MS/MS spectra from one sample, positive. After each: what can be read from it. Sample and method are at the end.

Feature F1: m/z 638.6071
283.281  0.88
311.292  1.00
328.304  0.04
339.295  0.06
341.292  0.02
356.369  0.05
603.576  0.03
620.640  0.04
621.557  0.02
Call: Ion formula probably C40H80NO4+. A better scan would help confirm this. It comes off at 23.6 min.

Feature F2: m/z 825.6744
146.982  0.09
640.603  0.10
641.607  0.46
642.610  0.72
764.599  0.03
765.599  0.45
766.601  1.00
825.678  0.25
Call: Ion formula probably C46H93N2NaO6P+. The selected precursor is its M+2 isotope peak. It comes off at 23.8 min.

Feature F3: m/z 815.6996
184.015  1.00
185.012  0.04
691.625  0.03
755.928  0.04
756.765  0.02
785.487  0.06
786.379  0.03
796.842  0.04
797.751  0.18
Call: Ion formula probably C47H96N2O6P+. A better scan would help confirm this. It comes off at 23.8 min.

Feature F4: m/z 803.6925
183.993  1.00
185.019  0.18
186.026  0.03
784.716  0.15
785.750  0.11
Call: Ion formula probably C46H94N2O6P+. The selected precursor is its M+2 isotope peak. Confidence 0.68. It comes off at 23.8 min.

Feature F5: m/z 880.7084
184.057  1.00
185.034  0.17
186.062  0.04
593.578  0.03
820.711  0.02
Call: Ion formula probably C52H97NO7P+. The selected precursor is its M+2 isotope peak. It comes off at 23.9 min.

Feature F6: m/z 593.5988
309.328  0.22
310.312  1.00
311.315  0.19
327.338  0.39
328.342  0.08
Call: [M+H]+ of C38H76N2O2; probably CCCCCCCCCCCCCCCCCC(=O)NCCNC(=O)CCCCCCCCCCCCCCCCC or a near isomer. Likely class: Fatty Acyls. Confidence 0.75. It comes off at 23.9 min.
Annotated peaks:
309.328 C20H41N2+
310.312 C20H40NO+
327.338 C20H43N2O+
Ranked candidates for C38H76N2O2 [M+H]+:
CCCCCCCCCCCCCCCCCC(=O)NCCNC(=O)CCCCCCCCCCCCCCCCC (75%)
none of these (25%)

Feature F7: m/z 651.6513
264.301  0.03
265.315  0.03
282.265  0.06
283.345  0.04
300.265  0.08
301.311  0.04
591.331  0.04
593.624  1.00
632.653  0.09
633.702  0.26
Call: Reads as inorganic or metal-containing ion. A better scan would help confirm this. Confidence 0.78. It comes off at 23.9 min.

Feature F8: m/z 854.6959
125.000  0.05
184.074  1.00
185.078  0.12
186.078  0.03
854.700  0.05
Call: Ion C50H97NO7P+, likely [M+H]+ of C50H96NO7P; structure open. Confidence 0.84. It comes off at 23.9 min.
Annotated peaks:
125.000 C2H6O4P+
184.074 C5H15NO4P+
854.700 C50H97NO7P+ precursor

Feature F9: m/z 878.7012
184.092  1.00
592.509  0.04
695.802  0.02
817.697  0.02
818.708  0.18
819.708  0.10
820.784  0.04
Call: Ion formula probably C52H97NO7P+. A better scan would help confirm this. Much of the strong signal is not assigned to this ion. It comes off at 24.0 min.

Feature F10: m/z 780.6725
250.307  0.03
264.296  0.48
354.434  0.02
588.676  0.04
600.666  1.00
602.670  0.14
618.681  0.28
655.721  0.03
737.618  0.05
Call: The ion is C47H90NO7+. A better scan would help confirm this. It comes off at 24.0 min.

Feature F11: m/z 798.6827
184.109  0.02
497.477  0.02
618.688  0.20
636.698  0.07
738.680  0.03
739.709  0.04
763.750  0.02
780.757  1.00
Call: Ion formula probably C47H92NO8+. Another ion of the same compound would help confirm this. It comes off at 24.0 min.

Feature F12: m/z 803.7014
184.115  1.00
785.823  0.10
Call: Ion formula probably C46H96N2O6P+. Much of the strong signal is not assigned to this ion. It comes off at 24.1 min.

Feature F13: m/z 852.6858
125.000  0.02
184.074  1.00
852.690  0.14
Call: Ion C50H95NO7P+, likely [M+H]+ of C50H94NO7P; structure open. Likely class: Glycerophospholipids. Confidence 0.88. It comes off at 24.1 min.
Annotated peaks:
184.074 C5H15NO4P+
852.690 C50H95NO7P+ precursor

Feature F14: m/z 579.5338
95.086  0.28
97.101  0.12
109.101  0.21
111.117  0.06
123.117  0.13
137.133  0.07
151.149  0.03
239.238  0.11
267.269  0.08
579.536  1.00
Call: Ion formula probably C37H71O4+. It comes off at 24.2 min.
Annotated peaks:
95.086 C7H11+
97.101 C7H13+
109.101 C8H13+
111.117 C8H15+
123.117 C9H15+
137.133 C10H17+
151.149 C11H19+
239.238 C16H31O+
267.269 C18H35O+
579.536 C37H71O4+ precursor

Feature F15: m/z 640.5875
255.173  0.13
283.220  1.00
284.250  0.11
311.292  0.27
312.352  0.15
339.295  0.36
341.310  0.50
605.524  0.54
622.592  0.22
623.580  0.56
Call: The ion is C39H78NO5+. It comes off at 24.3 min.

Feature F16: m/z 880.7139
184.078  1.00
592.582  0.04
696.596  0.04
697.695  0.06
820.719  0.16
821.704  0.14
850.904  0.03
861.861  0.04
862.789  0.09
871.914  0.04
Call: The ion is C52H99NO7P+. A better scan would help confirm this. It comes off at 24.3 min.

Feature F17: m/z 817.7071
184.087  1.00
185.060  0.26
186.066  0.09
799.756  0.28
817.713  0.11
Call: Ion formula probably C47H96N2O6P+. The selected precursor is its M+2 isotope peak. Confidence 0.59. It comes off at 24.3 min.

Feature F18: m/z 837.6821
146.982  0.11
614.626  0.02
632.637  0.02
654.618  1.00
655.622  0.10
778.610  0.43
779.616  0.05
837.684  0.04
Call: Likely the lipid SM 42:1;O2 (C47H95N2O6P, [M+Na]+). Confidence 0.82. It comes off at 24.3 min.
Annotated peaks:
146.982 C2H5NaO4P+
778.610 C44H86NNaO6P+ loss of C3H9N
837.684 C47H95N2NaO6P+ precursor

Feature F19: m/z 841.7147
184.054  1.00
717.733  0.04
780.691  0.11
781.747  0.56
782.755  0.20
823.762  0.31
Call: Ion formula probably C49H98N2O6P+. A better scan would help confirm this. Much of the strong signal is not assigned to this ion. It comes off at 24.3 min.

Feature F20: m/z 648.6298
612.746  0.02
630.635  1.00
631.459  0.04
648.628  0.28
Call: The ion is C42H82NO3+. A better scan would help confirm this. Much of the strong signal is not assigned to this ion. It comes off at 24.5 min.

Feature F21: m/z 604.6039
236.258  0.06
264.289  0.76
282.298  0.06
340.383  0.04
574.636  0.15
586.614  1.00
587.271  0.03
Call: The ion is C40H78NO2+. A better scan would help confirm this. Much of the strong signal is not assigned to this ion. It comes off at 24.5 min.

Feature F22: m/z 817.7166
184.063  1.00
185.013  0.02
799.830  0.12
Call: Ion formula probably C47H98N2O6P+. A better scan would help confirm this. It comes off at 24.5 min.

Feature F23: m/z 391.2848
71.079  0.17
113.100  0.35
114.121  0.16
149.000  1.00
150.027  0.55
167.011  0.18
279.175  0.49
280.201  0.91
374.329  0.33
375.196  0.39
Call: Ion formula probably C24H39O4+. Much of the strong signal is not assigned to this ion. It comes off at 24.6 min.

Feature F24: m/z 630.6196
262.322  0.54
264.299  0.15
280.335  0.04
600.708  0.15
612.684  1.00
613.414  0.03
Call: The ion is C42H80NO2+. A better scan would help confirm this. Much of the strong signal is not assigned to this ion. It comes off at 24.6 min.

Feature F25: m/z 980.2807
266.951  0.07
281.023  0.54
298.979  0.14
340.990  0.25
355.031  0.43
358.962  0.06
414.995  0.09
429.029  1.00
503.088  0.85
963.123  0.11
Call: Ion C45H51NNaO22+, likely [M+Na]+ of C45H51NO22; structure open. A better scan would help confirm this. Confidence 0.90. It comes off at 24.7 min.
Annotated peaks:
355.031 C14H11O11+
429.029 C14H14NaO14+

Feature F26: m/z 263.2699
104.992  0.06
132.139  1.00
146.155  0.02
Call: Ion formula probably C14H35N2O2+. Confidence 0.74. It comes off at 24.7 min.
Annotated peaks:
132.139 C7H18NO+ loss of C7H17NO

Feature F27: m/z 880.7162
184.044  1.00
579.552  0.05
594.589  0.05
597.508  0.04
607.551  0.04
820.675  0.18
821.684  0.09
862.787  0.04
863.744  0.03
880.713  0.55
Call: The ion is C52H99NO7P+. Likely class: Glycerophospholipids. A better scan would help confirm this. Confidence 0.96. It comes off at 24.8 min.
Annotated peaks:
579.552 C41H71O+
820.675 C50H93O6P+•
821.684 C50H94O6P+ loss of C2H5NO
880.713 C52H99NO7P+ precursor

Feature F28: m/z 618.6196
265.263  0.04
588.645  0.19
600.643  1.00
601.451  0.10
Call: Ion formula probably C41H80NO2+. A better scan would help confirm this. Much of the strong signal is not assigned to this ion. It comes off at 24.9 min.

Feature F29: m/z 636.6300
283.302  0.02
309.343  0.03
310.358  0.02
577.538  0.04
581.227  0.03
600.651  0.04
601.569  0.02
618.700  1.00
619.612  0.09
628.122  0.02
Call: Ion formula probably C41H82NO3+. Much of the strong signal is not assigned to this ion. It comes off at 24.9 min.

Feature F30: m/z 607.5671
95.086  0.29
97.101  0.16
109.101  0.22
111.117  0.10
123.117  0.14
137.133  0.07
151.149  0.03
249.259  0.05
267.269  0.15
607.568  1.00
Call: The ion is C39H75O4+. Likely class: Glycerolipids. Confidence 1.00. It comes off at 25.1 min.
Annotated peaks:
95.086 C7H11+
97.101 C7H13+
109.101 C8H13+
111.117 C8H15+
123.117 C9H15+
137.133 C10H17+
151.149 C11H19+
249.259 C18H33+
267.269 C18H35O+
607.568 C39H75O4+ precursor

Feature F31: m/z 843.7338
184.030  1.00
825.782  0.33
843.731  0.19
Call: The ion is C49H100N2O6P+. A better scan would help confirm this. It comes off at 25.1 min.

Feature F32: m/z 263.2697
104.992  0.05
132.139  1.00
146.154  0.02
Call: Ion formula probably C14H35N2O2+. Confidence 0.74. It comes off at 25.2 min.
Annotated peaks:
132.139 C7H18NO+ loss of C7H17NO

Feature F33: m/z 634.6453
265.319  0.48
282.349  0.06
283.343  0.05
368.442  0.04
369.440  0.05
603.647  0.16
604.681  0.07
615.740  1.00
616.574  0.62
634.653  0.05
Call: Reads as inorganic or metal-containing ion. Confidence 0.80. It comes off at 25.3 min.

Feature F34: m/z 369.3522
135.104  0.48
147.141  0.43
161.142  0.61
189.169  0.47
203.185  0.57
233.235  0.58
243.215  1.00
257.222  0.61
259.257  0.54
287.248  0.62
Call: Ion formula probably C27H45+. A better scan would help confirm this. Much of the strong signal is not assigned to this ion. It comes off at 25.3 min.

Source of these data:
Organism: Homo sapiens
Acquired on: LTQ Velos ETD
Study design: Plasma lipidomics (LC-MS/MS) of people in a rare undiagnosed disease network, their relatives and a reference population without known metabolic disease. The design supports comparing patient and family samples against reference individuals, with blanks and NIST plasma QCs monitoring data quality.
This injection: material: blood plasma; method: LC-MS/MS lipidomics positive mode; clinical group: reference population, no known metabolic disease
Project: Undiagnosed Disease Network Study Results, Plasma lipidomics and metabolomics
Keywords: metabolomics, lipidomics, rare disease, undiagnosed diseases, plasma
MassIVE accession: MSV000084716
